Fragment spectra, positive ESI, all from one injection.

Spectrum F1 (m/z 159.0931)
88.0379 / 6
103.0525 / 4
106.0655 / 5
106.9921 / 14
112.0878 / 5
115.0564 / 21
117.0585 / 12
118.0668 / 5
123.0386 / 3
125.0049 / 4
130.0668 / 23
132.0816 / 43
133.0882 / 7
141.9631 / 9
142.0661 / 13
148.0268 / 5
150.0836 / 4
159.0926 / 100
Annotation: Ion formula C10H11N2+; adduct and structure open. This scan alone may not settle the call. RT 0.9 min.

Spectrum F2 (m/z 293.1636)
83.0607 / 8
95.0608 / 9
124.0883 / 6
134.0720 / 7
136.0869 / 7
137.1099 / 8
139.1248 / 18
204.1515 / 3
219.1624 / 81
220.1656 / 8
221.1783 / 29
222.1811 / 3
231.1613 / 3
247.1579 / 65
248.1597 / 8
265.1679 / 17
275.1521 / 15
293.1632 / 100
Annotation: Ion formula C14H21N4O3+; adduct and structure open. RT 0.9 min.

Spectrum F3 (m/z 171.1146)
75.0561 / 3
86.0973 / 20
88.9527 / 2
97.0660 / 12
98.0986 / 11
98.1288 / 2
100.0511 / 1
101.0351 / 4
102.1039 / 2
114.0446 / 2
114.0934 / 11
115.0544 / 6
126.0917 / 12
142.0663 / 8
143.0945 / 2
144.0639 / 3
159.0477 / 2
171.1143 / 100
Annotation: Likely formula C8H14N2O2 ([M+H]+, ion C8H15N2O2+). Class: Carboxylic acids and derivatives. This scan alone may not settle the call. Estimated probability 0.92. RT 0.9 min.
Peak assignments: m/z 75.0561 C2H7N2O+ (loss of C6H8O) | m/z 86.0973 C5H12N+ (loss of C3H3NO2) | m/z 97.0660 C6H9O+ (loss of C2H6N2O) | m/z 101.0351 C3H5N2O2+ (loss of C5H10) | m/z 126.0917 C7H12NO+ (loss of CH3NO) | m/z 171.1143 C8H15N2O2+ precursor
Candidates for C8H14N2O2 [M+H]+, with the chance of each: CCC(C)C1NC(=O)CNC1=O, p=18% | 3-(2-methylpropyl)piperazine-2,5-dione, CC(C)CC1NC(=O)CNC1=O, p=8% | 3,3-diethylpiperazine-2,5-dione, CCC1(CC)NC(=O)CNC1=O, p=5% | other, p=69%

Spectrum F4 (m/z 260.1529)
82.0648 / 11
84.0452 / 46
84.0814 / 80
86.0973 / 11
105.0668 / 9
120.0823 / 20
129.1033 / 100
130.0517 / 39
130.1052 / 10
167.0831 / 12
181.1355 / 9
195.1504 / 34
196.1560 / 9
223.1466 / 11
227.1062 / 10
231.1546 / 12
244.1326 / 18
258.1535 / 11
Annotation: Fragments with one fitting formula: 129.1033 C6H13N2O+, 86.0973 C5H12N+, 84.0814 C5H10N+, 84.0452 C4H6NO+. Formula: undetermined. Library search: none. RT 0.9 min.

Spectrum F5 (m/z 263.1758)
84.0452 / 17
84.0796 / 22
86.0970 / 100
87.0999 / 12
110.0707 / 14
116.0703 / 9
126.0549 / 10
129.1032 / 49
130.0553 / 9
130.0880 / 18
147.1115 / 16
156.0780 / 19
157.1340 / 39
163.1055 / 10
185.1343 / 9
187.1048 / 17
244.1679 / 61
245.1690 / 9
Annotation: Likely formula C15H22N2O2 ([M+H]+, ion C15H23N2O2+). Estimated probability 0.73. RT 0.9 min.
Peak assignments: m/z 84.0452 C4H6NO+ | m/z 84.0796 C5H10N+ | m/z 86.0970 C5H12N+ | m/z 116.0703 C5H10NO2+ | m/z 126.0549 C6H8NO2+ | m/z 129.1032 C6H13N2O+ | m/z 147.1115 C6H15N2O2+ | m/z 157.1340 C8H17N2O+

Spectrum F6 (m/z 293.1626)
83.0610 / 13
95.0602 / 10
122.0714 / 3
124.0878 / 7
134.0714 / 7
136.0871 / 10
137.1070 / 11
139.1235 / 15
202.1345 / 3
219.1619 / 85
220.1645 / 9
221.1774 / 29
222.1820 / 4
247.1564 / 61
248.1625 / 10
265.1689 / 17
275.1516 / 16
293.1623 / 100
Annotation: Ion formula C14H21N4O3+; adduct and structure open. Estimated probability 0.99. RT 0.9 min.
Peak assignments: m/z 83.0610 C4H7N2+ | m/z 95.0602 C5H7N2+ | m/z 134.0714 C7H8N3+ | m/z 136.0871 C7H10N3+ | m/z 137.1070 C8H13N2+ | m/z 139.1235 C8H15N2+ | m/z 202.1345 C12H16N3+ (loss of C2H5NO3) | m/z 221.1774 C12H21N4+ (loss of C2O3) | m/z 247.1564 C13H19N4O+ (loss of CH2O2) | m/z 275.1516 C14H19N4O2+ (loss of H2O) | m/z 293.1623 C14H21N4O3+ precursor
Candidates for C14H20N4O3 [M+H]+, with the chance of each: CC(C)CC1NC=CN(C(Cc2cnc[nH]2)C(=O)O)C1=O (in silico), p=10% | other, p=90%

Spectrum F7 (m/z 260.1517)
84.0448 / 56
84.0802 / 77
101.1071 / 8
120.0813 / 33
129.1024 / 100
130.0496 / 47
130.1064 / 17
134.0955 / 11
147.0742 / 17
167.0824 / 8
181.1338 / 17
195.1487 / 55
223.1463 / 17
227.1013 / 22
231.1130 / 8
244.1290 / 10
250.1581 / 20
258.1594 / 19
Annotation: Ion formula probably C12H22NO5+. The call may need more than this one scan. RT 0.9 min.

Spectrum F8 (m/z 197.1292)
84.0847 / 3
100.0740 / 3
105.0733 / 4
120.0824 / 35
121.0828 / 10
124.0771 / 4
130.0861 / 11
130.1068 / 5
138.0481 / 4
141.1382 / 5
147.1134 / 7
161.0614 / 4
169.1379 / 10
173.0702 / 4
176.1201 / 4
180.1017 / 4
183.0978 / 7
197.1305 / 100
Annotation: Losses from the precursor: NH3 to 180.1017. Fragments with one fitting formula: 141.1382 C8H17N2+. Formula: undetermined. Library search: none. RT 0.9 min.

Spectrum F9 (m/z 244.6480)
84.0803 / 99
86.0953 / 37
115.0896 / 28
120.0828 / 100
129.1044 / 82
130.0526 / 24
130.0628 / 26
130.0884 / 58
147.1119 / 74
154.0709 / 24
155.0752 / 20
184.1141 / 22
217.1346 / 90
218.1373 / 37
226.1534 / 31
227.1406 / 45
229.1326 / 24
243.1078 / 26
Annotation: Formula: undetermined. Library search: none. RT 1.0 min.

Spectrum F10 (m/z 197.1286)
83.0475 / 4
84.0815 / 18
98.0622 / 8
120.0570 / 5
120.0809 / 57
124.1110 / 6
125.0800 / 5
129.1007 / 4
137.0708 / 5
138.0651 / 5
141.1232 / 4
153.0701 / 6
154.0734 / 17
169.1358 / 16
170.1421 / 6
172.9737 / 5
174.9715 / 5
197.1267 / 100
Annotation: Ion formula probably C10H17N2O2+. Estimated probability 0.82. RT 1.0 min.
Peak assignments: m/z 83.0475 C5H7O+ | m/z 84.0815 C5H10N+ | m/z 120.0809 C8H10N+ (loss of C2H7NO2) | m/z 124.1110 C8H14N+ (loss of C2H3NO2) | m/z 129.1007 C6H13N2O+ (loss of C4H4O) | m/z 137.0708 C7H9N2O+ (loss of C3H8O) | m/z 197.1267 C10H17N2O2+ precursor

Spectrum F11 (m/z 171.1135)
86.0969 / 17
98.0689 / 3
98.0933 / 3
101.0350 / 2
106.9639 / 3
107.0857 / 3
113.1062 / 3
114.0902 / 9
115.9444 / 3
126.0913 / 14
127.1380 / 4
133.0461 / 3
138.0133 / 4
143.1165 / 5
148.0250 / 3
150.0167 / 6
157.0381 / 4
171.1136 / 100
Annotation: Ion formula C8H15N2O2+; adduct and structure open. Class: Carboxylic acids and derivatives. Estimated probability 0.97. RT 1.0 min.
Peak assignments: m/z 86.0969 C5H12N+ (loss of C3H3NO2) | m/z 101.0350 C3H5N2O2+ (loss of C5H10) | m/z 113.1062 C6H13N2+ (loss of C2H2O2) | m/z 114.0902 C6H12NO+ (loss of C2H3NO) | m/z 126.0913 C7H12NO+ (loss of CH3NO) | m/z 143.1165 C7H15N2O+ (loss of CO) | m/z 171.1136 C8H15N2O2+ precursor
Candidates, with the chance of each: Gly-Leu, CC(C)CC(NC(=O)CN)C(=O)O as [M+H-H2O]+, p=30% | Levetiracetam, CCC(C(N)=O)N1CCCC1=O as [M+H]+, p=5% | 3-butylpiperazine-2,5-dione, CCCCC1NC(=O)CNC1=O as [M+H]+, p=3% | other, p=62%

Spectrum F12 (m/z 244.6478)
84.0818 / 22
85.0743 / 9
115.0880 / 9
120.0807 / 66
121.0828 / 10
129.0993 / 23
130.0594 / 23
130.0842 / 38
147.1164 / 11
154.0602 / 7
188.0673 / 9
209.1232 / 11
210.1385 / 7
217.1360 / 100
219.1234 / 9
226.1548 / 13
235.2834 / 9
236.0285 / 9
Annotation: Formula: undetermined. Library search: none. RT 1.0 min.

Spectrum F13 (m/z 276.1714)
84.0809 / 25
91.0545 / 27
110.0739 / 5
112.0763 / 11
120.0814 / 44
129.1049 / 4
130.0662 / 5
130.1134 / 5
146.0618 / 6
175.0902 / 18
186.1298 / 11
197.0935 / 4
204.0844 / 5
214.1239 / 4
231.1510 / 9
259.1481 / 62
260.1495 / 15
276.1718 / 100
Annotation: Ion formula C15H22N3O2+; adduct and structure open. Estimated probability 1.00. RT 1.0 min.
Peak assignments: m/z 84.0809 C5H10N+ | m/z 91.0545 C7H7+ | m/z 112.0763 C6H10NO+ | m/z 120.0814 C8H10N+ | m/z 130.0662 C9H8N+ | m/z 214.1239 C14H16NO+ (loss of CH6N2O) | m/z 231.1510 C14H19N2O+ (loss of CH3NO) | m/z 276.1718 C15H22N3O2+ precursor
Candidates for C15H21N3O2 [M+H]+, with the chance of each: 3-(4-aminobutyl)-6-benzylpiperazine-2,5-dione, NCCCCC1NC(=O)C(Cc2ccccc2)NC1=O, p=41% | other, p=59%

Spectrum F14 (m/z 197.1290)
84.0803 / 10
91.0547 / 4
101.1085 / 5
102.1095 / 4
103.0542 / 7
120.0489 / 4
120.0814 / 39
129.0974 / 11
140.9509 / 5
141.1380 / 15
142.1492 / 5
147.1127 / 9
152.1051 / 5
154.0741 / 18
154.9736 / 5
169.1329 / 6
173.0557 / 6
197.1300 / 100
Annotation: Ion formula probably C10H17N2O2+. Estimated probability 0.73. RT 1.0 min.
Peak assignments: m/z 84.0803 C5H10N+ | m/z 91.0547 C7H7+ | m/z 101.1085 C5H13N2+ (loss of C5H4O2) | m/z 103.0542 C8H7+ (loss of C2H10N2O2) | m/z 120.0814 C8H10N+ (loss of C2H7NO2) | m/z 141.1380 C8H17N2+ (loss of C2O2) | m/z 147.1127 C6H15N2O2+ (loss of C4H2) | m/z 152.1051 C9H14NO+ (loss of CH3NO) | m/z 169.1329 C9H17N2O+ (loss of CO) | m/z 197.1300 C10H17N2O2+ precursor

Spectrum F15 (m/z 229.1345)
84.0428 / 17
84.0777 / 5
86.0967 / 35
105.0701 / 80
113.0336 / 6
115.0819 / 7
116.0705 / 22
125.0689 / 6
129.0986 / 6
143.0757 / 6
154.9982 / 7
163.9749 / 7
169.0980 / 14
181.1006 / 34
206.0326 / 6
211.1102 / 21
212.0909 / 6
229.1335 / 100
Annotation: Ion formula probably C14H17N2O+. This scan alone may not settle the call. Estimated probability 0.70. RT 1.0 min.
Peak assignments: m/z 84.0428 C4H6NO+ | m/z 86.0967 C5H12N+ | m/z 105.0701 C8H9+ | m/z 229.1335 C14H17N2O+ precursor

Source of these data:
Source given for the study: Escherichia coli
Mass spectrometer: maXis 4G
Preparation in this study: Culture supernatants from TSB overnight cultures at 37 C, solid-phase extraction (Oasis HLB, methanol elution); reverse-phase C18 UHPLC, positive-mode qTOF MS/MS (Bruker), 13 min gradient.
Material: culture supernatant
Medium: tryptic soy broth
Extract: solid-phase extraction, methanol eluate
Data set: AMG Bloom Attack
